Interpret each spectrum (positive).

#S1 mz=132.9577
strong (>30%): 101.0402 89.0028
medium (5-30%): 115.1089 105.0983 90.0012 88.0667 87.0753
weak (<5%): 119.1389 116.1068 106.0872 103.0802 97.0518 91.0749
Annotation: Likely inorganic or metal-containing ion. This scan alone may not settle the call. Retention time: 8.6 min.

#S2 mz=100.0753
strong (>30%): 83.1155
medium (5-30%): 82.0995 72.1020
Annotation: Ion formula probably C5H10NO+. Some main peaks are unassigned, so the spectrum may be mixed. Retention time: 8.6 min.

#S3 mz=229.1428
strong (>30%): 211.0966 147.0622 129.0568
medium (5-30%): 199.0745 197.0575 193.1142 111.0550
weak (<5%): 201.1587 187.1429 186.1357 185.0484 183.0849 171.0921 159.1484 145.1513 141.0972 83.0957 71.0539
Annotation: Ion formula C12H21O4+; adduct and structure open. This scan alone may not settle the call. Some main peaks are unassigned, so the spectrum may be mixed. Retention time: 8.7 min.

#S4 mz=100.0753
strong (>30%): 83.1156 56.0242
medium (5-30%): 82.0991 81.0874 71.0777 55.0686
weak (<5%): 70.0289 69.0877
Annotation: Ion formula probably C5H10NO+. This scan alone may not settle the call. Some main peaks are unassigned, so the spectrum may be mixed. Retention time: 8.6 min.

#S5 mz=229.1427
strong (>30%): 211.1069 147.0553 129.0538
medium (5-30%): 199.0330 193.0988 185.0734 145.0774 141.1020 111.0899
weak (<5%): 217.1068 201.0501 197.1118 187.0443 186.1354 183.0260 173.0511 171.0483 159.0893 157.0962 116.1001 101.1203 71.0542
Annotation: Ion formula C12H21O4+; adduct and structure open. This scan alone may not settle the call. Some main peaks are unassigned, so the spectrum may be mixed. Retention time: 8.5 min.

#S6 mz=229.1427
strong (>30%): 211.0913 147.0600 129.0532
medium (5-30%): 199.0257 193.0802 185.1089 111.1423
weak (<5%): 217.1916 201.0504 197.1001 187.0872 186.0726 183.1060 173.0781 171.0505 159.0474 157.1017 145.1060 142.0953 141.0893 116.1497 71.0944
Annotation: Ion formula probably C12H21O4+. This scan alone may not settle the call. Some main peaks are unassigned, so the spectrum may be mixed. Retention time: 8.5 min.

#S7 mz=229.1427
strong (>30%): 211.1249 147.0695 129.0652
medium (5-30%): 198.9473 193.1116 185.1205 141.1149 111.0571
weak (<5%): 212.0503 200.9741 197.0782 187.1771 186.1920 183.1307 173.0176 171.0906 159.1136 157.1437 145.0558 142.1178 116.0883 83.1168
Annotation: Likely formula C12H20O4 ([M+H]+, ion C12H21O4+). Some main peaks are unassigned, so the spectrum may be mixed. Retention time: 8.6 min.

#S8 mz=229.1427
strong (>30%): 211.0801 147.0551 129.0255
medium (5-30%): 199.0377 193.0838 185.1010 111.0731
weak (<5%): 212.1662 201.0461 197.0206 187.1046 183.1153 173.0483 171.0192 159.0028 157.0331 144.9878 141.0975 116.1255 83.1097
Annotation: Ion formula probably C12H21O4+. This scan alone may not settle the call. Some main peaks are unassigned, so the spectrum may be mixed. Retention time: 8.5 min.

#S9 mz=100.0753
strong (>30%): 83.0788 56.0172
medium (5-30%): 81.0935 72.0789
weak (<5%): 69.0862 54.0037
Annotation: Ion formula probably C5H10NO+. Some main peaks are unassigned, so the spectrum may be mixed. Retention time: 8.5 min.

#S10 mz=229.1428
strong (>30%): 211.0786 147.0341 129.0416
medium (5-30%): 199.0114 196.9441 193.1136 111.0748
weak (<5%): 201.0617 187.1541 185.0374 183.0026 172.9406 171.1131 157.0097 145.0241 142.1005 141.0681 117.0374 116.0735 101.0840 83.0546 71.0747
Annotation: Ion formula probably C12H21O4+. This scan alone may not settle the call. Some main peaks are unassigned, so the spectrum may be mixed. Retention time: 8.7 min.

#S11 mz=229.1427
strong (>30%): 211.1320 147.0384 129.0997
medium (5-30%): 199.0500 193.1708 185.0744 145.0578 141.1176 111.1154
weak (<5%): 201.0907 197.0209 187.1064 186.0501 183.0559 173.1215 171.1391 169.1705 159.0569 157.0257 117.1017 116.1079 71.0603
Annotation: Ion formula probably C12H21O4+. This scan alone may not settle the call. Some main peaks are unassigned, so the spectrum may be mixed. Retention time: 8.6 min.

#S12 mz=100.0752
strong (>30%): 83.0826 82.0660 [C5H8N+ (loss of H2O)] 56.0243
medium (5-30%): 72.0822 [C4H10N+ (loss of CO)] 71.0094
weak (<5%): 80.0579 72.9220 69.0737 67.0379
Annotation: Ion formula probably C5H10NO+. This scan alone may not settle the call. Retention time: 8.5 min.
Candidates for C5H9NO [M+H]+, with the chance of each: Butyl isocyanate, CCCCN=C=O (0.11); none of these (0.89)

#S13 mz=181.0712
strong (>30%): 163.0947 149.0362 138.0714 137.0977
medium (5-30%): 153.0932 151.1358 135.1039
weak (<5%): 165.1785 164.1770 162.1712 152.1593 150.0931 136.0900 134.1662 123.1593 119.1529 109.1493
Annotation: Ion formula probably C7H9N4O2+. This scan alone may not settle the call. Some main peaks are unassigned, so the spectrum may be mixed. Retention time: 8.6 min.

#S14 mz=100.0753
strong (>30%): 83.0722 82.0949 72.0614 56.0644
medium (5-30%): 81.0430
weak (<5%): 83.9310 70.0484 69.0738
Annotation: Ion formula probably C5H10NO+. This scan alone may not settle the call. Some main peaks are unassigned, so the spectrum may be mixed. Retention time: 8.5 min.

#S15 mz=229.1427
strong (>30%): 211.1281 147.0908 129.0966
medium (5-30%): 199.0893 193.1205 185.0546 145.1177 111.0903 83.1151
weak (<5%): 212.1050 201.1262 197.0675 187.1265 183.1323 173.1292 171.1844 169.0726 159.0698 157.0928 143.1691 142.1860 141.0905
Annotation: Ion formula probably C12H21O4+. This scan alone may not settle the call. Some main peaks are unassigned, so the spectrum may be mixed. Retention time: 8.6 min.

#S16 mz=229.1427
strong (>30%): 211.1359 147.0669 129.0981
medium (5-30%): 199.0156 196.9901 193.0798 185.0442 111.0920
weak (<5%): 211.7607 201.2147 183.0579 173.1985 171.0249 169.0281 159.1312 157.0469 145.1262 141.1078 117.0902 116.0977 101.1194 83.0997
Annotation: Ion formula probably C12H21O4+. This scan alone may not settle the call. Retention time: 8.6 min.

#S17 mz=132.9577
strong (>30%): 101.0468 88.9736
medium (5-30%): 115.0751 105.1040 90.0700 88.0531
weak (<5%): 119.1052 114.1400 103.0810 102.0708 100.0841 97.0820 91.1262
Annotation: Likely inorganic or metal-containing ion. This scan alone may not settle the call. Retention time: 8.6 min.

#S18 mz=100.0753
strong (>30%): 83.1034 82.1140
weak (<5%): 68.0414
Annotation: Ion formula probably C5H10NO+. Some main peaks are unassigned, so the spectrum may be mixed. Retention time: 8.6 min.

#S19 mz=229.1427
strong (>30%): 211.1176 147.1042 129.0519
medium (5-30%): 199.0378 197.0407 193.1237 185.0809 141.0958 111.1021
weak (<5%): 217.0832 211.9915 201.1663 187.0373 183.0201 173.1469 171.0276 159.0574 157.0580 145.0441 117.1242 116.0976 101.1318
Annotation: Ion formula probably C12H21O4+. This scan alone may not settle the call. Some main peaks are unassigned, so the spectrum may be mixed. Retention time: 8.5 min.

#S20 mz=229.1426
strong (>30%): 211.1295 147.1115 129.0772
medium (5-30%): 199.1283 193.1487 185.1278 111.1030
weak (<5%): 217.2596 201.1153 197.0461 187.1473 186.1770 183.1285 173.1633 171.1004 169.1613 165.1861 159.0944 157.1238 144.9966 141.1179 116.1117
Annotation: Ion formula probably C12H21O4+. This scan alone may not settle the call. Retention time: 8.6 min.

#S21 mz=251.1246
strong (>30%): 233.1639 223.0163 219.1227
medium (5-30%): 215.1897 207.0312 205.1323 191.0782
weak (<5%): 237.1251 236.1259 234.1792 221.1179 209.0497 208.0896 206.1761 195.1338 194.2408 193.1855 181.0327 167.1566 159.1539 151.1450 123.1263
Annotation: Ion formula probably C12H20NaO4+. Another ion of the same compound would help confirm this. Some main peaks are unassigned, so the spectrum may be mixed. Retention time: 8.7 min.

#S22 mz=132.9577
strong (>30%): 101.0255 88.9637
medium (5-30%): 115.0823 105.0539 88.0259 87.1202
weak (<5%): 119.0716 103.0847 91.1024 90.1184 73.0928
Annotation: Likely inorganic or metal-containing ion. This scan alone may not settle the call. Retention time: 8.6 min.

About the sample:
MS platform: LTQ Orbitrap Velos (Thermo Scientific)
Sample metadata: run type: pooled QC
Dataset: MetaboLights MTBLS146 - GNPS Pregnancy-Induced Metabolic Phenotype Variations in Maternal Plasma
